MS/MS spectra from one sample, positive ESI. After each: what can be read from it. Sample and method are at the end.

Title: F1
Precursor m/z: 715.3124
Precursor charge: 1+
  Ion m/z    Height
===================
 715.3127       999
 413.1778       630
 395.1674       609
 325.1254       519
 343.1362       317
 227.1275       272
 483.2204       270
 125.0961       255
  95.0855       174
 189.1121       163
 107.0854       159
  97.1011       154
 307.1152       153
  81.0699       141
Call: Low-mass fragments fit 125.0961 C8H13O+, 107.0854 C8H11+, 97.1011 C7H13+, 95.0855 C7H11+, 81.0699 C6H9+. Candidate ion formulas, none certain: C32H52NaO16+ (100% of fragment height). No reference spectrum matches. tR 6.6 min.

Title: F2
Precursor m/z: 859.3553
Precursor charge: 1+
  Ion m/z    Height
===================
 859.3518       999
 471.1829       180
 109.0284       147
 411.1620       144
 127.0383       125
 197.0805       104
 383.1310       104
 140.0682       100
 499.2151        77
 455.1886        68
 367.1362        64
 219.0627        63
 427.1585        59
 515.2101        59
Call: Low-mass fragments fit 109.0284 C6H5O2+. Formula: undetermined. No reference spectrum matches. tR 6.5 min.

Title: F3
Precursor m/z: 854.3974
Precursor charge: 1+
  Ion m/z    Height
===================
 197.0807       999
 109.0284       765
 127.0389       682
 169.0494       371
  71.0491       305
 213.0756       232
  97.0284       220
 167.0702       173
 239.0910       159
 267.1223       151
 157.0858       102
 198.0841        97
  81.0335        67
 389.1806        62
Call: Low-mass fragments fit 169.0494 C8H9O4+, 157.0858 C8H13O3+, 127.0389 C6H7O3+, 109.0284 C6H5O2+, 97.0284 C5H5O2+, 81.0335 C5H5O+, 71.0491 C4H7O+. Formula: undetermined. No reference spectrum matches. tR 6.5 min.

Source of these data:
Source given for the study: built environment
MS platform: Q Exactive
Study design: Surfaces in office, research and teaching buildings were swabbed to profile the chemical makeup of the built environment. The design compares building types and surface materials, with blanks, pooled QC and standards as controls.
Setting: office building
Extract: 50% ethanol
Material: metal surface swab
Surface location: flag
Method: C18 positive ESI Q Exactive Plus
Study: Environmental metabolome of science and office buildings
